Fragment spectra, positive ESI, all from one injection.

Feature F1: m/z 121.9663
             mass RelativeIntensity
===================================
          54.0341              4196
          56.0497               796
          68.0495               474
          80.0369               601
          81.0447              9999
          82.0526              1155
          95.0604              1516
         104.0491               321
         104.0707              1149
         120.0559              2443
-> Not annotated. Observed at 62 s.

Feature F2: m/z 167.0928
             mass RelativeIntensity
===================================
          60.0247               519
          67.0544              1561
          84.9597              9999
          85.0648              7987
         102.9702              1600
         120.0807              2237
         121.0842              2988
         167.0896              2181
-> Best ion formula, uncertain: C7H11N4O+. A better scan would help confirm this. Observed at 63 s.

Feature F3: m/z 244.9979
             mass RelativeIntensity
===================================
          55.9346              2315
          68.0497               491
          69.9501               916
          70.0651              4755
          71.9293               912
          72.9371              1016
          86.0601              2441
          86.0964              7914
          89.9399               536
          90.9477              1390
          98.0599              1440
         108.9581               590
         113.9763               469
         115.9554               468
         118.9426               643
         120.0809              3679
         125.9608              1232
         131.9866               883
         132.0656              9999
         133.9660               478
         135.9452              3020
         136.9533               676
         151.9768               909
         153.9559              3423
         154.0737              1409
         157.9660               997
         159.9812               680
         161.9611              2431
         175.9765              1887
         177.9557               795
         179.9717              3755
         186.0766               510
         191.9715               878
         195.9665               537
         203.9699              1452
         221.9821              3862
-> Reads as inorganic or metal-containing ion. Estimated probability 0.80. Observed at 67 s.

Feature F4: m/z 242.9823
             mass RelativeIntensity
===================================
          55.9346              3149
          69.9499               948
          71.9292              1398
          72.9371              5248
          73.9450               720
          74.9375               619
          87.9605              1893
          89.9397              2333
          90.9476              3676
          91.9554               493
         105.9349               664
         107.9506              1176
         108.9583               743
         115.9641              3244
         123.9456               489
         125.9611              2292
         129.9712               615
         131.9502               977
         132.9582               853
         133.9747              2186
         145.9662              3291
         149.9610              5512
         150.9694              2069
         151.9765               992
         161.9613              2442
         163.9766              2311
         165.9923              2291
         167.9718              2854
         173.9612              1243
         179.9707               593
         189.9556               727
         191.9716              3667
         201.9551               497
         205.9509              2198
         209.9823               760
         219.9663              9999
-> Reads as inorganic or metal-containing ion. Estimated probability 0.80. Observed at 64 s.

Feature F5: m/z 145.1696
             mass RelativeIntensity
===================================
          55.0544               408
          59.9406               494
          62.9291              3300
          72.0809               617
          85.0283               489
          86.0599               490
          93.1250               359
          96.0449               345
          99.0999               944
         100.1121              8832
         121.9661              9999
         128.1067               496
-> Best ion formula, uncertain: C8H21N2+. Much of the strong signal is not assigned to this ion. Observed at 63 s.

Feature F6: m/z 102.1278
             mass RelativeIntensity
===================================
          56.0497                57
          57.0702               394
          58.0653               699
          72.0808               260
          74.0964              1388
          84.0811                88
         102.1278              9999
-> Likely Triethylamine, CCN(CC)CC (C6H15N, [M+H]+). Estimated probability 0.77. Observed at 62 s.
Structure candidates for C6H15N [M+H]+, most likely first: 0.77 Triethylamine, CCN(CC)CC | 0.23 other
Fragment ions: 57.0702 C4H9+ (loss of C2H7N) | 58.0653 C3H8N+ (loss of C3H8) | 72.0808 C4H10N+ (loss of C2H6) | 74.0964 C4H12N+ (loss of C2H4) | 102.1278 precursor

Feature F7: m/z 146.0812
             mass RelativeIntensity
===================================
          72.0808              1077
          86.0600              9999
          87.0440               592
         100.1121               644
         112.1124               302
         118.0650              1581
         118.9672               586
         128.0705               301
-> Likely 4-acetamidobutanoate, CC(=O)NCCCC(=O)O (C6H11NO3, [M+H]+). Estimated probability 0.73. Observed at 70 s.
Structure candidates for C6H11NO3 [M+H]+, most likely first: 0.73 4-acetamidobutanoate, CC(=O)NCCCC(=O)O | 0.27 other
Fragment ions: 72.0808 C4H10N+ (loss of C2H2O3) | 86.0600 C4H8NO+ (*CCNC(C)=O) | 87.0440 C4H7O2+ (*CCCC(=O)O)

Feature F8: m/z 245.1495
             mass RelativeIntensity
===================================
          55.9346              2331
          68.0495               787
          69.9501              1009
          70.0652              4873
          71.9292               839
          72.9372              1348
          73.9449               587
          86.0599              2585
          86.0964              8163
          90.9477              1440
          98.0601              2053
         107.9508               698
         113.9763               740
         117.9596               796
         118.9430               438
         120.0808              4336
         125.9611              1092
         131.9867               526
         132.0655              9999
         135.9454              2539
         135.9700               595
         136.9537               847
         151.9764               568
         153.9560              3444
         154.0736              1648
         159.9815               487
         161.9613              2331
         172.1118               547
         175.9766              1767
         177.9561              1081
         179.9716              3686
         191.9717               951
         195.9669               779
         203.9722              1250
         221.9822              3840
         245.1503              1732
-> Ion C11H21N2O4+, likely [M+H]+ of C11H20N2O4; structure open. Likely class: Carboxylic acids and derivatives. Estimated probability 0.82. Observed at 67 s.
Structure candidates for C11H20N2O4 [M+H]+, most likely first: 0.30 CC(C)CC(N)C(=O)N1CC(O)CC1C(=O)O | 0.28 isoleucyl-hydroxyproline, CCC(C)C(N)C(=O)N1CC(O)CC1C(=O)O | 0.03 4-(2-amino-3-methylpentanoyl)morpholine-3-carboxylic acid, CCC(C)C(N)C(=O)N1CCOCC1C(=O)O | 0.39 other
Fragment ions: 68.0495 C4H6N+ (loss of C7H15NO4) | 70.0652 C4H8N+ (loss of C7H13NO4) | 86.0599 C4H8NO+ (loss of C7H13NO3) | 86.0964 C5H12N+ (loss of C6H9NO4) | 98.0601 C5H8NO+ (loss of C6H13NO3) | 132.0655 C5H10NO3+ (loss of C6H11NO) | 154.0736 C7H10N2O2+• | 245.1503 precursor

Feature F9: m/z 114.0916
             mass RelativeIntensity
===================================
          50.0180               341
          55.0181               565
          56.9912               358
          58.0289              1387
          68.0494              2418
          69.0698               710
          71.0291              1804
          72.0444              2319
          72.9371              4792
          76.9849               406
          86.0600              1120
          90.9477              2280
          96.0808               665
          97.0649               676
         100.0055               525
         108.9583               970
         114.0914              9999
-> Best ion formula, uncertain: C6H12NO+. Observed at 63 s.

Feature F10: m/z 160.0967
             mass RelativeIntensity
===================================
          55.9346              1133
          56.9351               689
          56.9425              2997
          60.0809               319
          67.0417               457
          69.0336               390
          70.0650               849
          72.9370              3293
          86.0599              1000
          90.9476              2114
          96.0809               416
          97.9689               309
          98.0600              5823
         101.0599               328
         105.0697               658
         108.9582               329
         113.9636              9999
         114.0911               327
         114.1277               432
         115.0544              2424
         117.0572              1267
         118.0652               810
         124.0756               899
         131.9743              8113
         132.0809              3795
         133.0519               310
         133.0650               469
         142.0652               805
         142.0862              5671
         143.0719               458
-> Ion C7H14NO3+, likely [M+H]+ of C7H13NO3; structure open. Observed at 70 s.

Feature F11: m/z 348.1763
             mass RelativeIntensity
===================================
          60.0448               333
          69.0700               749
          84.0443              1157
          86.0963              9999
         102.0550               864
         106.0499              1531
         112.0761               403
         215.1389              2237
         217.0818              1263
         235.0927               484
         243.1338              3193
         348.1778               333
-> [M+H]+ of C14H25N3O7; a weak lead is Ile-Glu-Ser, CCC(C)C(N)C(=O)NC(CCC(=O)O)C(=O)NC(CO)C(=O)O or something close to it. Estimated probability 0.58. Observed at 66 s.
Structure candidates for C14H25N3O7 [M+H]+, most likely first: 0.58 Ile-Glu-Ser, CCC(C)C(N)C(=O)NC(CCC(=O)O)C(=O)NC(CO)C(=O)O | 0.05 Leu-Glu-Ser, CC(C)CC(N)C(=O)NC(CCC(=O)O)C(=O)NC(CO)C(=O)O | 0.37 other
Fragment ions: 69.0700 C5H9+ | 84.0443 C4H6NO+ | 86.0963 C5H12N+ | 102.0550 C4H8NO2+ | 106.0499 C3H8NO3+ | 112.0761 C6H10NO+ | 215.1389 C10H19N2O3+ (loss of C4H7NO4) | 217.0818 C8H13N2O5+ (loss of C6H13NO2) | 235.0927 C8H15N2O6+ (loss of C6H11NO) | 243.1338 C11H19N2O4+ (loss of C3H7NO3) | 348.1778 precursor

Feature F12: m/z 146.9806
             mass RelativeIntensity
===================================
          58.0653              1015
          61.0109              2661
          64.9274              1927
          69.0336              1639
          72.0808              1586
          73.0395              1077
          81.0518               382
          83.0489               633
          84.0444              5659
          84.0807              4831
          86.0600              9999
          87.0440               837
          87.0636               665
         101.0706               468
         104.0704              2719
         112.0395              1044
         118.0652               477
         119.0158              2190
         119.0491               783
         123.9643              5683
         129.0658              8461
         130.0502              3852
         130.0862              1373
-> Reads as inorganic or metal-containing ion. A better scan would help confirm this. Estimated probability 0.73. Observed at 63 s.

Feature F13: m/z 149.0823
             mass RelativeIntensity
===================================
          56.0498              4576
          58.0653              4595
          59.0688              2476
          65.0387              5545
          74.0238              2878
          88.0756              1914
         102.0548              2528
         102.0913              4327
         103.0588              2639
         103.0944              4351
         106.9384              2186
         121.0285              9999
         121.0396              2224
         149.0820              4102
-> Ion formula C7H9N4+; adduct and structure open. A better scan would help confirm this. Observed at 62 s.

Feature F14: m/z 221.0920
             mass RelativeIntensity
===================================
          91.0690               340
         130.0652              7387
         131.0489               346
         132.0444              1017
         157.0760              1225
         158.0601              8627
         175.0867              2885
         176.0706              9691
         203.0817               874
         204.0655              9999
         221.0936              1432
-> [M+H]+ of C11H12N2O3; best candidate, uncertain: Oxindolylalanine, NC(CC1C(=O)Nc2ccccc21)C(=O)O. Estimated probability 0.60. Observed at 65 s.
Structure candidates for C11H12N2O3 [M+H]+, most likely first: 0.60 Oxindolylalanine, NC(CC1C(=O)Nc2ccccc21)C(=O)O | 0.04 2-amino-3-(5-hydroxy-1H-indol-4-yl)propanoic acid, NC(Cc1c(O)ccc2[nH]ccc12)C(=O)O | 0.03 3-(4-oxo-2,3-dihydro-1H-quinazolin-2-yl)propanoic acid, O=C(O)CCC1NC(=O)c2ccccc2N1 | 0.33 other
Fragment ions: 130.0652 C9H8N+ (loss of C2H5NO3) | 132.0444 C8H6NO+ (loss of C3H7NO2) | 157.0760 C10H9N2+ (loss of CH2O2 + H2O) | 158.0601 C10H8NO+ (loss of CH5NO2) | 175.0867 C10H11N2O+ (loss of CH2O2) | 176.0706 C10H10NO2+ (loss of CH3NO) | 203.0817 C11H11N2O2+ (loss of H2O) | 204.0655 C11H10NO3+ (loss of NH3) | 221.0936 precursor

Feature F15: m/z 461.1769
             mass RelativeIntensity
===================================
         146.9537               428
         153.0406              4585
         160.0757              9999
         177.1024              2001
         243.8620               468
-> Candidate ion formulas, none certain: C23H30ClN4O2S+ (score 0.23, explains 92%). Observed at 67 s.

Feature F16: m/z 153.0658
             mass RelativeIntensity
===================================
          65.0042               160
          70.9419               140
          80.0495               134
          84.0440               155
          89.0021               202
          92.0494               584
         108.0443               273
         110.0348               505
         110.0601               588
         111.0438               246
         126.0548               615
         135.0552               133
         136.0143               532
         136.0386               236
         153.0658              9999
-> Likely N1-Methyl-2-pyridone-5-carboxamide, Cn1cc(C(N)=O)ccc1=O (C7H8N2O2, [M+H]+). Estimated probability 0.89. Observed at 68 s.
Structure candidates for C7H8N2O2 [M+H]+, most likely first: 0.89 N1-Methyl-2-pyridone-5-carboxamide, Cn1cc(C(N)=O)ccc1=O | 0.05 N1-Methyl-4-pyridone-3-carboxamide, Cn1ccc(=O)c(C(N)=O)c1 | 0.06 other
Fragment ions: 80.0495 C5H6N+ (loss of C2H3NO2) | 84.0440 C4H6NO+ (loss of C3H3NO) | 92.0494 C6H6N+ (loss of CH3NO2) | 108.0443 C6H6NO+ (loss of CH3NO) | 110.0601 C6H8NO+ (loss of HNCO) | 111.0438 C6H7O2+ (loss of CH2N2) | 126.0548 C6H8NO2+ (loss of HCN) | 135.0552 C7H7N2O+ (loss of H2O) | 136.0386 C7H6NO2+ (loss of NH3) | 153.0658 precursor

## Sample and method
Source: Mus musculus
Mass spectrometer: Q Exactive
Material: blood serum
Extract: 70% methanol
Title: BAAT knockout mouse metabolome
Keywords: Mouse, bile acid, BAAT
